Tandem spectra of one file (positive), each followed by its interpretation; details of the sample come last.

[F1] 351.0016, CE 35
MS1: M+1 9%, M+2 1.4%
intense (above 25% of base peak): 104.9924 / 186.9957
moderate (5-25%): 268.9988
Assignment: Likely salt cluster ion: C8H12O8Na5+. Retention time: 7.1 min.

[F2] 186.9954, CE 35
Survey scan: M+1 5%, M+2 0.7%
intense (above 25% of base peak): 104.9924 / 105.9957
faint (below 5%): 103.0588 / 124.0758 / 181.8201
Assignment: Likely salt cluster ion: C4H6O4Na3+. A better scan would help confirm this. Retention time: 7.1 min.

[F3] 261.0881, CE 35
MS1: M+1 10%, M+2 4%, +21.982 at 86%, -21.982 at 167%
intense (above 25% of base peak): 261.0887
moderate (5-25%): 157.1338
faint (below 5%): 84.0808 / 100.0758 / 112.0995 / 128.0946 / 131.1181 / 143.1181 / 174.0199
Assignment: Likely 4-(2-Hydroxyethyl)-1-piperazineethanesulfonic acid, O=S(=O)(O)CCN1CCN(CCO)CC1 (C8H18N2O4S, [M+Na]+). Class: Diazinanes. Retention time: 7.2 min.
Assigned peaks: m/z 84.0808 C5H10N+; m/z 100.0758 C5H10NO+; m/z 131.1181 C6H15N2O+ (*N1CCN(CCO)CC1); m/z 143.1181 C7H15N2O+ (*CN1CCN(CCO)CC1); m/z 157.1338 C8H17N2O+ (*CCN1CCN(CCO)CC1); m/z 174.0199 C4H9NNaO3S+; m/z 261.0887 C8H18N2NaO4S+ (precursor)
Candidates for C8H18N2O4S [M+Na]+, with the chance of each: 4-(2-Hydroxyethyl)-1-piperazineethanesulfonic acid, O=S(=O)(O)CCN1CCN(CCO)CC1, p=88%; not listed, p=12%

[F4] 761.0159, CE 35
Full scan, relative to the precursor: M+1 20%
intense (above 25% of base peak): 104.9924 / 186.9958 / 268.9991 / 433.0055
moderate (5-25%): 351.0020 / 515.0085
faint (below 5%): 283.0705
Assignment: Likely salt cluster ion: C18H27O18Na10+. Retention time: 7.2 min.

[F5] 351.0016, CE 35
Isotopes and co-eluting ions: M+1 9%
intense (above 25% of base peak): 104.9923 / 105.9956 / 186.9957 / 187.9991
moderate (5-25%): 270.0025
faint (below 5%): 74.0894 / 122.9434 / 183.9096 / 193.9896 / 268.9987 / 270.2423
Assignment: Likely salt cluster ion: C8H12O8Na5+. Retention time: 7.2 min.

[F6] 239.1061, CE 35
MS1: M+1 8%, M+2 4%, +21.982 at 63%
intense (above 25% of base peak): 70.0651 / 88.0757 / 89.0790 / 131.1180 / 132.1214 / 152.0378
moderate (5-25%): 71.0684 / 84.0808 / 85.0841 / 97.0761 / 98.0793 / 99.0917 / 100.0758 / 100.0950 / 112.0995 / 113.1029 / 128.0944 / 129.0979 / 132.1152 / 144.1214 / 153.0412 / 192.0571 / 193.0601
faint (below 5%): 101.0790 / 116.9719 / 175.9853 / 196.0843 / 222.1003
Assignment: Composition C8H19N2O4S+; not identified further. Much of the strong signal is not assigned to this ion. Retention time: 7.2 min.

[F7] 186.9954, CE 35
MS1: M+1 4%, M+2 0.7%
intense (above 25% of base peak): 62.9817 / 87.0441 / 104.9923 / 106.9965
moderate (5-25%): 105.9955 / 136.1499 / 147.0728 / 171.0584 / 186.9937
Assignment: Likely salt cluster ion: C4H6O4Na3+. Retention time: 7.2 min.

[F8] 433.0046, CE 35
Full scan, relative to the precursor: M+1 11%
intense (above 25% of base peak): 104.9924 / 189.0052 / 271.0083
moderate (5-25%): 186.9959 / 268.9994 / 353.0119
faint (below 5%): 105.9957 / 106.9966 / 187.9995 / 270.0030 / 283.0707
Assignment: Likely salt cluster ion: C10H15O10Na6+. A better scan would help confirm this. Retention time: 7.2 min.

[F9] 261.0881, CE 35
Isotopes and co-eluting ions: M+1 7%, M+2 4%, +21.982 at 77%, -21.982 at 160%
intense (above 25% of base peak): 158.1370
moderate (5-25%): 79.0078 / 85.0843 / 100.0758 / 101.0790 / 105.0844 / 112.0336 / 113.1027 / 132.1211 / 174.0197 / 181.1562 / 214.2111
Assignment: Composition C8H18N2NaO4S+; not identified further. A better scan would help confirm this. Much of the strong signal is not assigned to this ion. Retention time: 7.2 min.

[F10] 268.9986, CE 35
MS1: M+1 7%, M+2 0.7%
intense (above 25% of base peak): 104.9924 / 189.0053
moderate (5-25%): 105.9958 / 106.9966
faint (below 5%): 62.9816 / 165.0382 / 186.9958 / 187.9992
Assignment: Likely salt cluster ion: C6H9O6Na4+. A better scan would help confirm this. Retention time: 7.2 min.

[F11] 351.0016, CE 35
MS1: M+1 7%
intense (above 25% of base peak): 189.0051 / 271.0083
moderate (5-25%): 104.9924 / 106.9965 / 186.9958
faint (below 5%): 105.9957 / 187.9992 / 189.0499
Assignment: Likely salt cluster ion: C8H12O8Na5+. A better scan would help confirm this. Retention time: 7.2 min.

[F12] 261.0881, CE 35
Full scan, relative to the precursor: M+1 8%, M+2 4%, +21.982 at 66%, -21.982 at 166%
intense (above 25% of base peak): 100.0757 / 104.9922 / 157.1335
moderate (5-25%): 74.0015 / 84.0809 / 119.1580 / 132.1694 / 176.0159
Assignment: Best structure, with high confidence: 4-(2-Hydroxyethyl)-1-piperazineethanesulfonic acid, O=S(=O)(O)CCN1CCN(CCO)CC1 (C8H18N2O4S, [M+Na]+). Class: Diazinanes. A better scan would help confirm this. Retention time: 7.2 min.
Assigned peaks: m/z 84.0809 C5H10N+; m/z 100.0757 C5H10NO+; m/z 157.1335 C8H17N2O+ (*CCN1CCN(CCO)CC1)
Candidates for C8H18N2O4S [M+Na]+, with the chance of each: 4-(2-Hydroxyethyl)-1-piperazineethanesulfonic acid, O=S(=O)(O)CCN1CCN(CCO)CC1, p=91%; not listed, p=9%

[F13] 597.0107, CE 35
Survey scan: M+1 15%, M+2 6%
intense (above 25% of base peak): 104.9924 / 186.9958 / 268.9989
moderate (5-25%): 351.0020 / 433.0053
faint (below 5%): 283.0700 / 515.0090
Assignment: Likely salt cluster ion: C14H21O14Na8+. Retention time: 7.2 min.

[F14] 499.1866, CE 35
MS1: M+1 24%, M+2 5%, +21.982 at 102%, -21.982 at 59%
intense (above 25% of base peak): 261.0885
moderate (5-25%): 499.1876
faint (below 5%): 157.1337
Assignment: Tentative composition C16H36N4NaO8S2+. Retention time: 7.2 min.

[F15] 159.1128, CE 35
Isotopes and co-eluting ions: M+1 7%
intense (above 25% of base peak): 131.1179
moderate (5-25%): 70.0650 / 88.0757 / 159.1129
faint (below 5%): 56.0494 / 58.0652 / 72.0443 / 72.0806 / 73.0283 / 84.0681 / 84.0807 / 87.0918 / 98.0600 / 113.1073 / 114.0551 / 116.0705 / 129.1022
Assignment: Likely 4-(2-hydroxyethyl)piperazine-1-carbaldehyde, O=CN1CCN(CCO)CC1 (C7H14N2O2, [M+H]+). Class: Diazinanes. Retention time: 7.2 min.
Assigned peaks: m/z 70.0650 C4H8N+; m/z 88.0757 C4H10NO+; m/z 98.0600 C5H8NO+; m/z 131.1179 C6H15N2O+; m/z 159.1129 C7H15N2O2+ (precursor)
Candidates for C7H14N2O2 [M+H]+, with the chance of each: 4-(2-hydroxyethyl)piperazine-1-carbaldehyde, O=CN1CCN(CCO)CC1, p=74%; 1-(2-hydroxyethyl)-3-methylpiperazin-2-one, CC1NCCN(CCO)C1=O, p=3%; not listed, p=23%

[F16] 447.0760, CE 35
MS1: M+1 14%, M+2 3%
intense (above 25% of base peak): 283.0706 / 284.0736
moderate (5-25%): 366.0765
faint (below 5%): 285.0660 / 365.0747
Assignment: Ranked ion formulas (unconfirmed): C13H25N2O9P2S+ (100% of fragment height). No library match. Retention time: 7.2 min.

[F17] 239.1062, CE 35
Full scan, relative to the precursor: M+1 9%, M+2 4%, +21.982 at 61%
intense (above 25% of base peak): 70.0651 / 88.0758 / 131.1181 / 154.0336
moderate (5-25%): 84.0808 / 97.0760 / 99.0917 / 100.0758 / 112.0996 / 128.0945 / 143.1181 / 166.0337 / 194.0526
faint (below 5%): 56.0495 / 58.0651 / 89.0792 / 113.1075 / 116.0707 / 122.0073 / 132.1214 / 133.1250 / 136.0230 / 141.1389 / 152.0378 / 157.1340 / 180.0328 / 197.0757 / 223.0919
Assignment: Likely 4-(2-Hydroxyethyl)-1-piperazineethanesulfonic acid, O=S(=O)(O)CCN1CCN(CCO)CC1 (C8H18N2O4S, [M+H]+). Retention time: 7.2 min.
Assigned peaks: m/z 70.0651 C4H8N+; m/z 84.0808 C5H10N+; m/z 88.0758 C4H10NO+; m/z 97.0760 C5H9N2+; m/z 99.0917 C5H11N2+; m/z 100.0758 C5H10NO+; m/z 116.0707 C5H10NO2+; m/z 131.1181 C6H15N2O+ (*N1CCN(CCO)CC1); m/z 143.1181 C7H15N2O+ (*CN1CCN(CCO)CC1)
Candidates for C8H18N2O4S [M+H]+, with the chance of each: 4-(2-Hydroxyethyl)-1-piperazineethanesulfonic acid, O=S(=O)(O)CCN1CCN(CCO)CC1, p=83%; not listed, p=17%

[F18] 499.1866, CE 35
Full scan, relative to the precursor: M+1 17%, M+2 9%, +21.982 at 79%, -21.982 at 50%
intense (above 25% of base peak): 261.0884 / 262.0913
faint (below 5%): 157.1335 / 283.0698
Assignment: Tentative composition C16H36N4NaO8S2+. Retention time: 7.2 min.

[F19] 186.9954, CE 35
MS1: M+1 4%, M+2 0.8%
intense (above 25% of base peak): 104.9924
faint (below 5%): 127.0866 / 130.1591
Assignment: Likely salt cluster ion: C4H6O4Na3+. A better scan would help confirm this. Retention time: 7.2 min.

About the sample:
Sample origin: Homo sapiens
Instrument: Thermo Orbitrap Fusion Lumos Tribrid
Method: HILIC positive mode
Material: pre-infusion CD19 CAR-T cells
Clinical group: leukemia
This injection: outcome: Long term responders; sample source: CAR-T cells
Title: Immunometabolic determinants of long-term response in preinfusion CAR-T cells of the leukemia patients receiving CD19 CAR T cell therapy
